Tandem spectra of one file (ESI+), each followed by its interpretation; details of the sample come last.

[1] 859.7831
strong (>30%): 604.5416 [C39H72O4+•] 859.7767 [precursor]
medium (5-30%): 381.3526 [C28H45+] 577.5192 [C37H69O4+] 603.5380 [C39H71O4+]
weak (<5%): 247.2404 265.2539 266.2563 339.2890 369.3581 383.3727 575.5019 678.6184 841.7590
Result: C55H103O6+; most likely C55H102O6 as [M+H]+. No structure assigned. A better scan would help confirm this. RT = 636 s

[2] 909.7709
strong (>30%): 547.4739 [C35H63O4+] 573.4883 859.7473 [C53H99N2O6+] 909.7681 [precursor]
medium (5-30%): 59.0633 545.4598 [C35H61O4+] 599.5061 [C39H67O4+] 601.5242 827.7219 [C52H95N2O5+] 844.7387 [C53H98NO6+]
weak (<5%): 824.6744 851.7052 859.5944 859.6522
Result: Ion formula probably C57H101N2O6+. Another ion of the same compound would help confirm this. RT = 594 s

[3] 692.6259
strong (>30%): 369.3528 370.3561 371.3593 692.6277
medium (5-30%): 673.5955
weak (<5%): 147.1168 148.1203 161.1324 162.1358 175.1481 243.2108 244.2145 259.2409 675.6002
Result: Ion formula probably C47H80NO2+. What was isolated is the M+2 isotope of that ion. RT = 632 s

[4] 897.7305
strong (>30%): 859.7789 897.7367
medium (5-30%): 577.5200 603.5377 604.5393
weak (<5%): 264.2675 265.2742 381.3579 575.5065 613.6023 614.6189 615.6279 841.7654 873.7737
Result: The ion is C55H102KO6+. Another ion of the same compound would help confirm this. RT = 637 s

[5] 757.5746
strong (>30%): 369.3541 [C27H45+] 675.5924 [C43H79O5+] 687.5717 [C40H80O6P+] 720.5903
medium (5-30%): 319.2231 579.5372 [C37H71O4+] 635.5999 [C41H79O4+]
weak (<5%): 317.2143 341.3102 579.5090 670.6256 685.5432 697.5807 703.5768
Result: Ion formula probably C43H82O8P+. RT = 556 s

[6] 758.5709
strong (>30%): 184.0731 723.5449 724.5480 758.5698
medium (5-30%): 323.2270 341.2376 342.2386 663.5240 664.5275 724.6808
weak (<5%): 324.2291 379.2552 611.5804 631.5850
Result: Ion formula probably C42H81NO8P+. RT = 531 s

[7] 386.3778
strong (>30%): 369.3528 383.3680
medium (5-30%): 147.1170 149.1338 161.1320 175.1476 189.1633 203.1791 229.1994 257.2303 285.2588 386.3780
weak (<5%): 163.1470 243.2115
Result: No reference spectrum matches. No formula scored well. Mass differences fit NH3 to 369.3528. Low-mass fragments fit 149.1338 C11H17+, 147.1170 C11H15+. RT = 635 s

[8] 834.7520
strong (>30%): 523.4731 [C33H63O4+] 549.4887 [C35H65O4+] 577.5203 [C37H69O4+] 822.7571 834.7592 [precursor]
medium (5-30%): 537.4881 [C34H65O4+] 551.5029 [C35H67O4+] 561.4877 [C36H65O4+] 563.5058 [C36H67O4+] 575.5027 [C37H67O4+]
weak (<5%): 184.0726 265.2534 535.4728 [C34H63O4+] 817.7463
Result: Ion formula probably C52H100NO6+. A better scan would help confirm this. RT = 616 s

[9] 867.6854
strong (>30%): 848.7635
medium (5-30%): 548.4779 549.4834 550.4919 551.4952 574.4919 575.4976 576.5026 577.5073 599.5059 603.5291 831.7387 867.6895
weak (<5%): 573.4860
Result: The ion is C53H96KO6+. Another ion of the same compound would help confirm this. RT = 611 s

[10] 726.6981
strong (>30%): 217.0185 573.4897 691.6621 [C45H87O4+]
medium (5-30%): 341.3057 [C21H41O3+] 411.0493 425.4008 [C27H53O3+] 599.5037 726.7005 [precursor]
weak (<5%): 587.0488 605.0742 605.3240 709.6681 709.6957
Result: Ion formula probably C45H92NO5+. RT = 594 s

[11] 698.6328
strong (>30%): 341.3059 [C21H41O3+] 649.6123 698.6301 [precursor]
medium (5-30%): 607.5666 [C39H75O4+] 656.1687 681.6035 [C42H81O6+]
weak (<5%): 340.2342 397.3323 521.1404 638.1600
Result: Ion formula probably C42H84NO6+. RT = 564 s

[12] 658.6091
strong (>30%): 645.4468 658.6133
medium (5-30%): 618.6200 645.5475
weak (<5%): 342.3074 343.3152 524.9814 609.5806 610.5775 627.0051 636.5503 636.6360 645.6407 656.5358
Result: The ion is C41H81NNaO3+. Another ion of the same compound would help confirm this. RT = 523 s

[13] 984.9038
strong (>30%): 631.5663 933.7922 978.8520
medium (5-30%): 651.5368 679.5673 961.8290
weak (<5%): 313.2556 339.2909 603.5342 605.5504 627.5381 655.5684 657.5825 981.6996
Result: The ion is C63H118NO6+. RT = 640 s

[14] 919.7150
strong (>30%): 600.5087 [C41H69K+•] 601.5142 [C41H70K+] 602.5231 [C41H71K+•] 603.5284 [C41H72K+] 900.7964 919.7172 [precursor]
medium (5-30%): 576.5065 [C39H69K+•] 577.5137 [C39H70K+] 599.4974 [C41H68K+] 604.5385 [C41H73K+•] 605.5406 [C41H74K+] 626.5238 627.5270 [C43H72K+] 883.7680
Result: Ion formula probably C57H100KO6+. Another ion of the same compound would help confirm this. RT = 617 s

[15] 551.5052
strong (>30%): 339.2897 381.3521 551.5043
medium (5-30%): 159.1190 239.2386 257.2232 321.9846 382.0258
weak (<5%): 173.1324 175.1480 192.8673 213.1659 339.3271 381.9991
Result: Ion formula probably C35H67O4+. RT = 624 s

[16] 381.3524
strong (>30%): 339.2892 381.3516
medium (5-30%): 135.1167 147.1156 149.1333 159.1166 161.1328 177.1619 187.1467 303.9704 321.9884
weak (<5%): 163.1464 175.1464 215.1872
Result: Ion formula probably C28H45+. A better scan would help confirm this. RT = 623 s

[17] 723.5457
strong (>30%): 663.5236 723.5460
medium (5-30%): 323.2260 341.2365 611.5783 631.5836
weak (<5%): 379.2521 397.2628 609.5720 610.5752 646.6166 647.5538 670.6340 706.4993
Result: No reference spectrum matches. Ranked ion formulas (unconfirmed): C41H76N2O6P+ (84% of fragment height). Mass differences fit C2H4O2 to 663.5236. RT = 530 s

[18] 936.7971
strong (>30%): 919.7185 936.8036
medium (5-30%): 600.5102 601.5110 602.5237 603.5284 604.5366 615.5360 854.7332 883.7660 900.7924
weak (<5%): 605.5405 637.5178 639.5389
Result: Ion formula probably C60H104NO6+. What was isolated is the M+2 isotope of that ion. RT = 617 s

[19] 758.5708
strong (>30%): 429.3737 [C29H49O2+] 758.5693 [precursor]
medium (5-30%): 165.0912 [C10H13O2+] 184.0730 [C5H15NO4P+]
weak (<5%): 149.0976 163.1113 177.0901 191.1072 195.0343 205.1226 [C13H17O2+] 219.1393 247.1685 371.0553 429.2969
Result: C42H81NO8P+; most likely C42H81NO8P as [M]+. No structure assigned. RT = 603 s

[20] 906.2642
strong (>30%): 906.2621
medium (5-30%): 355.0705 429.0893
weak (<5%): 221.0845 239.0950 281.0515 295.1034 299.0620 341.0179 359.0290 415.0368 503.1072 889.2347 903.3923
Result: Reads as siloxane background ion. A better scan would help confirm this. RT = 560 s

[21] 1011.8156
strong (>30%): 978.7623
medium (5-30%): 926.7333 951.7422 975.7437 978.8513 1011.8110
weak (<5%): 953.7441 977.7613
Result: The ion is C65H107N2O6+. Another ion of the same compound would help confirm this. RT = 605 s

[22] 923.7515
strong (>30%): 603.5328 604.5389 [C41H73K+•] 605.5430 [C41H74K+] 904.8257
medium (5-30%): 602.5216 [C41H71K+•] 606.5563 607.5550
weak (<5%): 265.2538 578.5207 579.5279 601.5201 [C39H69O4+] 630.5510 631.5546 887.7968
Result: Ion formula probably C57H104KO6+. RT = 640 s

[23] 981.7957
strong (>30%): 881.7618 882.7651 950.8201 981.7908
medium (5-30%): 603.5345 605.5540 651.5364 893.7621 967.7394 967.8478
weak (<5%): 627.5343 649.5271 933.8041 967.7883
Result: Ion formula probably C63H106NaO6+. Another ion of the same compound would help confirm this. RT = 633 s

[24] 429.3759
strong (>30%): 165.0905 [C10H13O2+] 429.3732 [precursor]
medium (5-30%): 163.1112 [C11H15O+] 177.0898 191.1064 [C12H15O2+] 195.0352 205.1216 [C13H17O2+] 261.1858 [C17H25O2+] 371.0556 411.3668
weak (<5%): 149.1056 219.1329 268.9433 275.1973
Result: C29H49O2+; most likely C29H48O2 as [M+H]+. No structure assigned. RT = 534 s.
Candidates for C29H48O2 [M+H]+, with the chance of each: Cc1c(C)c2c(c(C)c1O)CCC(C)(C=CCC(C)CCCC(C)CCCC(C)C)O2: 0.25 | C=C(C)C(CCC(C)CCCC(C)C)CCC1(C)CCc2c(C)c(O)c(C)c(C)c2O1: 0.03 | none of these: 0.72

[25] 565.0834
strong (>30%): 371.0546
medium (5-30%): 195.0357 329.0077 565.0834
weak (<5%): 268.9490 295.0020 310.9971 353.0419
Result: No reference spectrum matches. Ranked ion formulas (unconfirmed): C16H27N2O16P2+ (100% of fragment height). RT = 530 s

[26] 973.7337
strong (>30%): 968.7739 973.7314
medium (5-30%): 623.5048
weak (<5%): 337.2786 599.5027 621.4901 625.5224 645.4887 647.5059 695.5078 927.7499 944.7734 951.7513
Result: The ion is C63H98NaO6+. Another ion of the same compound would help confirm this. RT = 595 s

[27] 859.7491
strong (>30%): 547.4752 [C35H63O4+] 573.4908 [C37H65O4+]
medium (5-30%): 545.4590 [C35H61O4+] 599.5063 [C39H67O4+] 601.5201 827.7183 844.7419 859.7558 [precursor]
weak (<5%): 59.0633 237.2228 263.2390 311.2597 337.2746 575.5083
Result: Ion formula probably C53H99N2O6+. Another ion of the same compound would help confirm this. RT = 594 s

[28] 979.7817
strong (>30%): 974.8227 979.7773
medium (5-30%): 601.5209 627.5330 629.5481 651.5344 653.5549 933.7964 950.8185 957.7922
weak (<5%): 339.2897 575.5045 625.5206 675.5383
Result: Ion formula probably C63H104NaO6+. Another ion of the same compound would help confirm this. RT = 623 s

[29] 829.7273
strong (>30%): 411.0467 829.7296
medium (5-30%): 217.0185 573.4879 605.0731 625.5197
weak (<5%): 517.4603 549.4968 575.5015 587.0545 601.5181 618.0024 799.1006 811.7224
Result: Ion formula probably C53H97O6+. RT = 609 s

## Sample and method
Source: Mus musculus
Study design: Agouti mouse dams were fed control, Mediterranean or western diets before and during pregnancy and lactation. Plasma lipidomics of offspring at about 10 months of age tests whether prenatal diet changes lipid composition and metabolic risk.
Treatment: western diet (maternal)
Material: plasma
Method: QTOF positive mode
Time: 10.4 months of age
Project: Metabolomics Workbench ST000779 - GNPS - Lipidomics pilot project for mice exposure to bisphenol A and high fat diets
